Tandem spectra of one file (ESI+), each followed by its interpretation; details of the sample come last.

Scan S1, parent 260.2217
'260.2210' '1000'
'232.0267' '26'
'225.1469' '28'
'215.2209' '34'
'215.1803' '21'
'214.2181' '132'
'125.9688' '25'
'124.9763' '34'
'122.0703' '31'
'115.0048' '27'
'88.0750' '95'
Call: C14H30NO3+; most likely C14H29NO3 as [M+H]+. No structure assigned. RT 4.1 min.

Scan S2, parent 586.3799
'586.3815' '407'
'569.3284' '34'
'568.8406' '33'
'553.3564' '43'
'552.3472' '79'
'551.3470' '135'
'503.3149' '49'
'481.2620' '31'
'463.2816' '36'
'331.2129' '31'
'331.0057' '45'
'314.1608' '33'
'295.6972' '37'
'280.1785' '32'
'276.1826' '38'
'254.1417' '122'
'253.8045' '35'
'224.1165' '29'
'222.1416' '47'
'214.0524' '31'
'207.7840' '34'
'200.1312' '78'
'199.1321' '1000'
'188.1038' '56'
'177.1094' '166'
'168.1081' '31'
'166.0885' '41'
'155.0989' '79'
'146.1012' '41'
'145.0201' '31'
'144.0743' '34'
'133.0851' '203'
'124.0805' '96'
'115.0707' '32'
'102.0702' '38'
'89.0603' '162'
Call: C27H56NO12+; most likely C27H52O12 as [M+NH4]+. No structure assigned. A better scan would help confirm this. Confidence 0.75. RT 4.1 min.
Assigned peaks: 89.0603 C4H9O2+; 133.0851 C6H13O3+; 199.1321 C11H19O3+; 586.3815 precursor

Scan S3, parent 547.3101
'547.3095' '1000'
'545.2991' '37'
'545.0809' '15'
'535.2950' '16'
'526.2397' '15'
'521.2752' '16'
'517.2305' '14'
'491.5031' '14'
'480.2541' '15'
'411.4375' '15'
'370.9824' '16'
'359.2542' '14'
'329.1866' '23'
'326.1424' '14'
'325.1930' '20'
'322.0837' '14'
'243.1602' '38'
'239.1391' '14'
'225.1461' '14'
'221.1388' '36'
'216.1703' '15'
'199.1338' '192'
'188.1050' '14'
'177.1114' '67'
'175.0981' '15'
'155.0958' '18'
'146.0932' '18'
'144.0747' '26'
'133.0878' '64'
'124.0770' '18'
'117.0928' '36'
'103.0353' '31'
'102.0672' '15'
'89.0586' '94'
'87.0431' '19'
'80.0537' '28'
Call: Best ion formula, uncertain: C27H47O11+. A better scan would help confirm this. RT 4.1 min.

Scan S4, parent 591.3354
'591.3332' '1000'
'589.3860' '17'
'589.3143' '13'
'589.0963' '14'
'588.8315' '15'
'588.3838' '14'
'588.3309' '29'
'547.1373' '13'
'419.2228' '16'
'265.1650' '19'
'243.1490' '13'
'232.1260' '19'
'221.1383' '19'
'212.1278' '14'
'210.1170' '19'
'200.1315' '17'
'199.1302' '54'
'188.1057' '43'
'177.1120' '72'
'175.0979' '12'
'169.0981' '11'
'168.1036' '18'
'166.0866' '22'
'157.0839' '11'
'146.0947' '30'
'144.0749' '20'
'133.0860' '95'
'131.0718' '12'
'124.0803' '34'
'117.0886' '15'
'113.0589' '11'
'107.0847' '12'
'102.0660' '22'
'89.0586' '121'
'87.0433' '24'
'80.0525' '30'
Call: Best ion formula, uncertain: C29H51O12+. A better scan would help confirm this. RT 4.1 min.

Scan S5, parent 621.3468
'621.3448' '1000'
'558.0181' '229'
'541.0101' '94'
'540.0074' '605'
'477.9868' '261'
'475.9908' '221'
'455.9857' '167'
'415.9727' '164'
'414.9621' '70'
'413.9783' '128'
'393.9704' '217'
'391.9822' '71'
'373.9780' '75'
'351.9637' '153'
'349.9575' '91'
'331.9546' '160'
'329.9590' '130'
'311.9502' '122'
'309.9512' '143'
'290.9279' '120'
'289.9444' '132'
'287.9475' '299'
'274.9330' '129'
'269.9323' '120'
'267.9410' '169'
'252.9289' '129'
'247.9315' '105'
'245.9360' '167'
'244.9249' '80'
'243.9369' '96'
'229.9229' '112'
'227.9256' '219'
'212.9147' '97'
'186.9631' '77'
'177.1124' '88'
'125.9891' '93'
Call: Best ion formula, uncertain: C28H54NaO13+. This ion alone may not settle the call. Some main peaks are unassigned, so the spectrum may be mixed. RT 4.1 min.

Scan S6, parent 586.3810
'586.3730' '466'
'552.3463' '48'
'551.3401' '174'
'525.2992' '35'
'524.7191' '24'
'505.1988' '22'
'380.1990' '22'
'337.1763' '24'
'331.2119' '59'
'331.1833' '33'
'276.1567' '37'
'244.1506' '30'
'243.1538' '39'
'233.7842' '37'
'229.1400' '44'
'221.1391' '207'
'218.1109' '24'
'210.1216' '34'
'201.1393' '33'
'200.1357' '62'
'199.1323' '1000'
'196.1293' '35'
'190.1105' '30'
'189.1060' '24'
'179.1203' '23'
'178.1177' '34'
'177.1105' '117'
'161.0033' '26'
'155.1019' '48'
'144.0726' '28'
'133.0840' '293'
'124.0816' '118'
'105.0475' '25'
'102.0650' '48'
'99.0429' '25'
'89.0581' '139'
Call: C27H56NO12+; most likely C27H52O12 as [M+NH4]+. No structure assigned. A better scan would help confirm this. Confidence 0.74. RT 4.1 min.
Assigned peaks: 199.1323 C11H19O3+; 221.1391 C10H21O5+; 551.3401 C27H51O11+ (loss of H2O + NH3); 586.3730 precursor

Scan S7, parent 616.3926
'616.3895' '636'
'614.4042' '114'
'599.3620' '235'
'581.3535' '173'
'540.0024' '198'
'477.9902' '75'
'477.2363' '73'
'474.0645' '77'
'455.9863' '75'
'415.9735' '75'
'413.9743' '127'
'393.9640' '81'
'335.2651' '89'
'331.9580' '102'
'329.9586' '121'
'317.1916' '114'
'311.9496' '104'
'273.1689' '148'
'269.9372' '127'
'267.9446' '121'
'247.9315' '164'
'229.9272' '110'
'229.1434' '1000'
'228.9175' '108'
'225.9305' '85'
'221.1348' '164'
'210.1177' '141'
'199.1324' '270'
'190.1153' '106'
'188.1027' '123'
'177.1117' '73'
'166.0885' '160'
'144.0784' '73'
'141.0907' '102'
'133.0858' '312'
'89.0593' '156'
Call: C28H58NO13+; most likely C28H54O13 as [M+NH4]+. No structure assigned. A better scan would help confirm this. Confidence 0.75. RT 4.1 min.
Assigned peaks: 89.0593 C4H9O2+; 133.0858 C6H13O3+; 141.0907 C8H13O2+; 199.1324 C11H19O3+; 229.1434 C12H21O4+; 273.1689 C14H25O5+; 581.3535 C28H53O12+ (loss of H2O + NH3); 599.3620 C28H55O13+ (loss of NH3); 616.3895 precursor

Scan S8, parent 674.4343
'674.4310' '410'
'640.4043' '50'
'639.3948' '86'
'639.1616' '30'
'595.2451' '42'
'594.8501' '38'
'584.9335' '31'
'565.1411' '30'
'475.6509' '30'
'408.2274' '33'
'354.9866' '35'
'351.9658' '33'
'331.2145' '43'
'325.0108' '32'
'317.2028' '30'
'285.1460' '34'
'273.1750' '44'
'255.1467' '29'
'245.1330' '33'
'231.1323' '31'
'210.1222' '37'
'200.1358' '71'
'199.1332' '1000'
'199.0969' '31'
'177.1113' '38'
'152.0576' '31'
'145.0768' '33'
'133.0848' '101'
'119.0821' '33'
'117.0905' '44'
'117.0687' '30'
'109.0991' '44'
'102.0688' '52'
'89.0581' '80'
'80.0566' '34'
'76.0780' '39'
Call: Best ion formula, uncertain: C31H64NO14+. Confidence 0.79. RT 4.2 min.
Assigned peaks: 117.0905 C6H13O2+; 133.0848 C6H13O3+; 199.1332 C11H19O3+; 639.3948 C31H59O13+ (loss of H2O + NH3); 674.4310 precursor

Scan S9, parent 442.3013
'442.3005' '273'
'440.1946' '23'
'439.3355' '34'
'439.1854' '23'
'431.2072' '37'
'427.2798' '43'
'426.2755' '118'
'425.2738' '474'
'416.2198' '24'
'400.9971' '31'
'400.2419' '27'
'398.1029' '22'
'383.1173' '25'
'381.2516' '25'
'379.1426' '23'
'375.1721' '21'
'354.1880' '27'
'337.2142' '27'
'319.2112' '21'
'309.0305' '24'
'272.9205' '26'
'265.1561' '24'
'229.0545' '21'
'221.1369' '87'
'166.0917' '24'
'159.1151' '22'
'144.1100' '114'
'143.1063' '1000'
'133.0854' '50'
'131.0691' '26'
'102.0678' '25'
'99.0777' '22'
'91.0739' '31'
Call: [M+NH4]+ of C20H40O9, probably CCCCCC(=O)OCCOCCOCCOCCOCCOCCOCCO. Confidence 0.71. RT 4.2 min.
Ranked candidates for C20H40O9 [M+NH4]+: 0.71 CCCCCC(=O)OCCOCCOCCOCCOCCOCCOCCO; 0.29 none of these
Assigned peaks: 133.0854 C6H13O3+ (*CCOCCOCCO); 143.1063 C8H15O2+ (*CCOC(=O)CCCCC); 221.1369 C10H21O5+ (*CCOCCOCCOCCOCCO); 425.2738 C20H41O9+ (loss of NH3); 442.3005 precursor

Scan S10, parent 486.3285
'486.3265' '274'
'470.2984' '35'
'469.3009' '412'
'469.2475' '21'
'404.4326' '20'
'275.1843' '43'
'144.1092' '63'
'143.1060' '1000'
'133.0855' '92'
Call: Best ion formula, uncertain: C22H48NO10+. This ion alone may not settle the call. Confidence 0.81. RT 4.3 min.
Assigned peaks: 133.0855 C6H13O3+; 143.1060 C8H15O2+; 469.3009 C22H45O10+ (loss of NH3); 486.3265 precursor

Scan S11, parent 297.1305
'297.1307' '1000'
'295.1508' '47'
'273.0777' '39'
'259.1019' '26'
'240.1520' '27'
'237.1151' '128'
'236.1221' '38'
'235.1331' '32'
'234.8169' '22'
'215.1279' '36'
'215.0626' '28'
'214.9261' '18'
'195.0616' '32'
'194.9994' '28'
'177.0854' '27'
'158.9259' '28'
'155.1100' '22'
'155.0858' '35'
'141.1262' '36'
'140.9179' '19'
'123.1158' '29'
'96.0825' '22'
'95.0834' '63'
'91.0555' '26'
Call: Best ion formula, uncertain: C13H22NaO6+. A better scan would help confirm this. RT 4.3 min.

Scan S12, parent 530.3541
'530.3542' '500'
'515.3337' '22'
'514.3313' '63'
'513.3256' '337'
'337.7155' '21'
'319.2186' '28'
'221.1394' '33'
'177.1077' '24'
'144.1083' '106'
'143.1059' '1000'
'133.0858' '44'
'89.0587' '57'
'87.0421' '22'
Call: [M+NH4]+ of C24H48O11, probably CCCCCC(=O)OCCOCCOCCOCCOCCOCCOCCOCCOCCO. Likely class: Fatty Acyls. Confidence 0.71. RT 4.3 min.
Ranked candidates for C24H48O11 [M+NH4]+: 0.71 CCCCCC(=O)OCCOCCOCCOCCOCCOCCOCCOCCOCCO; 0.29 none of these
Assigned peaks: 89.0587 C4H9O2+ (*CCOCCO); 133.0858 C6H13O3+ (*CCOCCOCCO); 143.1059 C8H15O2+ (*CCOC(=O)CCCCC); 513.3256 C24H49O11+ (loss of NH3); 530.3542 precursor

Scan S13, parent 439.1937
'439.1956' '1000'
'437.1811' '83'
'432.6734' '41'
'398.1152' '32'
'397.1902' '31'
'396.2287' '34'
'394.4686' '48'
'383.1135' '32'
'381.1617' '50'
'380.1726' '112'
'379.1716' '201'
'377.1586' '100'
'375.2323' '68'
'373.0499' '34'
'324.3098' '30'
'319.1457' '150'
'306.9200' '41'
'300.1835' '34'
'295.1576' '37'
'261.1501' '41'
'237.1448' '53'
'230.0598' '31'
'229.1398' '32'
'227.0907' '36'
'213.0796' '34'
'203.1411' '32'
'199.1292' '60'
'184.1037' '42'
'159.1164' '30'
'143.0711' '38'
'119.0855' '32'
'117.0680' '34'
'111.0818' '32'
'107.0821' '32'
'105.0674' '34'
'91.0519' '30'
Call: Best ion formula, uncertain: C20H32NaO9+. A better scan would help confirm this. RT 4.3 min.

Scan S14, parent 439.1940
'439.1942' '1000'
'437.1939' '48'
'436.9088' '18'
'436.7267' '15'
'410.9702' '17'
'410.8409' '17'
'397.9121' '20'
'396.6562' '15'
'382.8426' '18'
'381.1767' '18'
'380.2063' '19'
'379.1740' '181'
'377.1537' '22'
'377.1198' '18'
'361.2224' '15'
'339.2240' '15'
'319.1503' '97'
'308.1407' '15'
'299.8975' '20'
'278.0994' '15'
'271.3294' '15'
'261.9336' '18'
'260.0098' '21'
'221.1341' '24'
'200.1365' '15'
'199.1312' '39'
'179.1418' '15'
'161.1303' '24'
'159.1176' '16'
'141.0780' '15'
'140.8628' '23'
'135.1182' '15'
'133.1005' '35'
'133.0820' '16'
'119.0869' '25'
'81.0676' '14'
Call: Best ion formula, uncertain: C20H32NaO9+. Confidence 0.81. RT 4.3 min.
Assigned peaks: 133.1005 C10H13+; 179.1418 C12H19O+; 319.1503 C16H24NaO5+; 439.1942 precursor

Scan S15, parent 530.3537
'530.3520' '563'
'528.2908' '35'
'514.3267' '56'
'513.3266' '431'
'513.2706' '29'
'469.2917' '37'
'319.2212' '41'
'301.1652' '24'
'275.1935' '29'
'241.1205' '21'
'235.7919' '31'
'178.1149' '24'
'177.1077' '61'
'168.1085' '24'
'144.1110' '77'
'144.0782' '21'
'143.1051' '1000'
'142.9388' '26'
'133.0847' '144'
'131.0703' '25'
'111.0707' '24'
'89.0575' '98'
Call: Composition C24H52NO11+; not identified further. A better scan would help confirm this. RT 4.3 min.

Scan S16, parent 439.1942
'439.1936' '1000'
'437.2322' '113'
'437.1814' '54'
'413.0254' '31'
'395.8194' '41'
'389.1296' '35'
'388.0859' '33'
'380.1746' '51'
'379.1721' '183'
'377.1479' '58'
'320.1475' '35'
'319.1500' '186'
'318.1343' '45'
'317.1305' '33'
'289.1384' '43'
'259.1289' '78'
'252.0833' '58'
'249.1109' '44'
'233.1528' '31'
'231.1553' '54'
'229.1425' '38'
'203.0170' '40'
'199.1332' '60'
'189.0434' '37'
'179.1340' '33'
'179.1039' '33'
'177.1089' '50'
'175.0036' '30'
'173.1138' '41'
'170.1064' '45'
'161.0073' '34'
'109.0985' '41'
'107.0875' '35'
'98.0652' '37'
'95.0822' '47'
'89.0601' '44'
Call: Best ion formula, uncertain: C20H32NaO9+. Confidence 0.58. RT 4.3 min.
Assigned peaks: 89.0601 C4H9O2+; 161.0073 C5H5O6+; 179.1039 C9H16NaO2+; 199.1332 C11H19O3+; 229.1425 C12H21O4+; 233.1528 C15H21O2+; 249.1109 C14H17O4+; 259.1289 C14H20NaO3+; 319.1500 C16H24NaO5+; 379.1721 C18H28NaO7+ (loss of C2H4O2); 439.1936 precursor

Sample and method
Source: Homo sapiens
MS platform: maXis
Study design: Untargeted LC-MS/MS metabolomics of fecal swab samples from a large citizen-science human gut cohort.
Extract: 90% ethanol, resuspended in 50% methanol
Material: feces
Title: AmericanGut3K dataset
Repository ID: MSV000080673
